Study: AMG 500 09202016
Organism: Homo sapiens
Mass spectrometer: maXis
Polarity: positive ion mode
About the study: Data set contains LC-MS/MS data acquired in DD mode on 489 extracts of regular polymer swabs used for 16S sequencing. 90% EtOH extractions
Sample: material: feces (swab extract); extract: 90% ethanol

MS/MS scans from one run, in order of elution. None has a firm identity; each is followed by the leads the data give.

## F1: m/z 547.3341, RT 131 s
87.0426; 7
89.0595; 84 <C4H9O2+ (*CCOCCO)>
107.0694; 4
131.0725; 5
133.0859; 100 <C6H13O3+ (*CCOCCOCCO)>
177.1122; 42 <C8H17O4+ (*CCOCCOCCOCCO)>
221.1406; 9
309.1923; 4 <C14H29O7+ (*CCOCCOCCOCCOCCOCCOCCO)>
503.3070; 7 <C22H47O12+ (loss of C2H4O)>
547.3337; 11 <C24H51O13+ (precursor)>
Likely dodecaethylene glycol, OCCOCCOCCOCCOCCOCCOCCOCCOCCOCCOCCOCCO (C24H50O13, [M+H]+). Likely class: Organooxygen compounds. Estimated probability 0.71.
Possible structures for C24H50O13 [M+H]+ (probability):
- dodecaethylene glycol, OCCOCCOCCOCCOCCOCCOCCOCCOCCOCCOCCOCCO, p=0.71
- other, p=0.29

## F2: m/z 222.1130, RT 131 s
77.0394; 4
107.0458; 3
113.9638; 4
118.0449; 3
120.0808; 100 <C8H10N+ phenylalanine immonium>
121.0832; 4
166.0856; 31 <C9H12NO2+ (*NC(Cc1ccccc1)C(=O)O)>
175.0106; 4
176.1079; 11 <C11H14NO+ (loss of CH2O2)>
198.1534; 6
Likely 3-phenyl-2-(propanoylamino)propanoic acid, CCC(=O)NC(Cc1ccccc1)C(=O)O (C12H15NO3, [M+H]+). Estimated probability 0.72.
Possible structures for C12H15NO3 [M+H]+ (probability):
- 3-phenyl-2-(propanoylamino)propanoic acid, CCC(=O)NC(Cc1ccccc1)C(=O)O, p=0.72
- other, p=0.28

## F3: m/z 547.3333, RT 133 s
87.0436; 13 <C4H7O2+>
89.0597; 90 <C4H9O2+ (*CCOCCO)>
90.0639; 5
131.0707; 6 <C6H11O3+>
133.0863; 100 <C6H13O3+ (*CCOCCOCCO)>
134.0906; 5
175.0970; 4 <C8H15O4+>
177.1133; 45
221.1383; 10 <C10H21O5+ (*CCOCCOCCOCCOCCO)>
547.3322; 12 <C24H51O13+ (precursor)>
Likely dodecaethylene glycol, OCCOCCOCCOCCOCCOCCOCCOCCOCCOCCOCCOCCO (C24H50O13, [M+H]+). Estimated probability 0.71.
Possible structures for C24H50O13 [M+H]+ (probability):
- dodecaethylene glycol, OCCOCCOCCOCCOCCOCCOCCOCCOCCOCCOCCOCCO, p=0.71
- other, p=0.29

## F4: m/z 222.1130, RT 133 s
84.9601; 5
120.0805; 100 <C8H10N+ phenylalanine immonium>
121.0854; 11
133.0634; 5
166.0871; 67 <C9H12NO2+ (*NC(Cc1ccccc1)C(=O)O)>
176.1059; 32 <C11H14NO+ (loss of CH2O2)>
187.0323; 6
198.9662; 5
199.0445; 5
222.1166; 13
Likely 3-phenyl-2-(propanoylamino)propanoic acid, CCC(=O)NC(Cc1ccccc1)C(=O)O (C12H15NO3, [M+H]+). Estimated probability 0.73.
Possible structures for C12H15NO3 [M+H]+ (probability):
- 3-phenyl-2-(propanoylamino)propanoic acid, CCC(=O)NC(Cc1ccccc1)C(=O)O, p=0.73
- other, p=0.27

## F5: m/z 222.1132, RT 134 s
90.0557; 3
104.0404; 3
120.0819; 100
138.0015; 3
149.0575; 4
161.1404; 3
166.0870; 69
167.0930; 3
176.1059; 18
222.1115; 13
Tentative composition C12H16NO3+. The call may need more than this one scan.

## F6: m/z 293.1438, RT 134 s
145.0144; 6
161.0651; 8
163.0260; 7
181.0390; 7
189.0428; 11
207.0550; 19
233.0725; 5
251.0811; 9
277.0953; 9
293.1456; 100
Reads as calcium adduct ion (CaC10H27N3O2S+). Estimated probability 0.58.

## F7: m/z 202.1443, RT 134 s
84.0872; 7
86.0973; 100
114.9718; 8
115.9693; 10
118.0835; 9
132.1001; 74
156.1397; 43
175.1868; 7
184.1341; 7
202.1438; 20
The ion is C10H20NO3+. This scan alone may not settle the call.

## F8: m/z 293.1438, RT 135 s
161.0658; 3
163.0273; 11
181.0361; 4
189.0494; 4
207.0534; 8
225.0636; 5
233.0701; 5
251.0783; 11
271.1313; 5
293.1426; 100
Unknown.

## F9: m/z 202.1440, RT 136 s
85.0616; 9
86.0951; 98
97.0871; 5
118.0854; 16 <C5H12NO2+ (loss of C5H8O)>
119.0894; 5
132.1016; 100 <C6H14NO2+ (loss of C4H6O)>
133.1109; 9
156.1384; 61 <C9H18NO+ (loss of CH2O2)>
162.0636; 5
186.0625; 5
Likely formula C10H19NO3 ([M+H]+, ion C10H20NO3+). This scan alone may not settle the call. Estimated probability 0.93.

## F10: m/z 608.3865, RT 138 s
87.0439; 14 <C4H7O2+>
89.0596; 97 <C4H9O2+ (*CCOCCO)>
133.0862; 98 <C6H13O3+ (*CCOCCOCCO)>
175.0962; 11 <C8H15O4+>
177.1132; 62
221.1379; 22 <C10H21O5+ (*CCOCCOCCOCCOCCO)>
265.1647; 11 <C12H25O6+ (*CCOCCOCCOCCOCCOCCO)>
591.3596; 100 <C26H55O14+ (loss of NH3)>
592.3616; 26
608.3859; 69 <C26H58NO14+ (precursor)>
Likely HO-PEG13-OH, OCCOCCOCCOCCOCCOCCOCCOCCOCCOCCOCCOCCOCCO (C26H54O14, [M+NH4]+). Estimated probability 0.86.
Possible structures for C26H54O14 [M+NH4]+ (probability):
- HO-PEG13-OH, OCCOCCOCCOCCOCCOCCOCCOCCOCCOCCOCCOCCOCCO, p=0.86
- other, p=0.14

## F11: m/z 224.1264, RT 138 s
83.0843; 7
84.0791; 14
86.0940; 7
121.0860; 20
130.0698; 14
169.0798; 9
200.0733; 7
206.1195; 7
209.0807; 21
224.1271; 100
The ion is C10H19NNaO3+. Another ion of the same compound would help confirm this.

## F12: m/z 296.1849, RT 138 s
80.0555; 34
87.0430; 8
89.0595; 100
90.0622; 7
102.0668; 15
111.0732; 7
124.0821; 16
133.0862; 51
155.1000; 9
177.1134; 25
By mass alone: 133.0862 C6H13O3+, 89.0595 C4H9O2+, 87.0430 C4H7O2+. Possible markers: 133.0862 (polyethylene glycol unit), 89.0595 (polyethylene glycol unit).

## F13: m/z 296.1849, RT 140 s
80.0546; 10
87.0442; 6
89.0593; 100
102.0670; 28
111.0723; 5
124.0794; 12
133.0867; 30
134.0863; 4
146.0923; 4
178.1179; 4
Candidate ion formulas, none certain: C16H26NO4+, score 0.58. By mass alone: 89.0593 C4H9O2+, 87.0442 C4H7O2+. Possible markers: 89.0593 (polyethylene glycol unit).

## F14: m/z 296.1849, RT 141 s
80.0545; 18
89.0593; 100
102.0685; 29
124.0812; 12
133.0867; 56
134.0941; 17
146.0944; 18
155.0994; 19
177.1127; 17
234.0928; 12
Candidate ion formulas, none certain: C16H26NO4+, score 0.41. By mass alone: 89.0593 C4H9O2+. Possible markers: 89.0593 (polyethylene glycol unit).

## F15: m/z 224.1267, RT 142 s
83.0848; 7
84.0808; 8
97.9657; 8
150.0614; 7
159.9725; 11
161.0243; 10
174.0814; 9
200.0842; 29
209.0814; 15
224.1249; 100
By mass alone: 84.0808 C5H10N+, 83.0848 C6H11+. Possible markers: 84.0808 (lysine or pipecolate immonium).
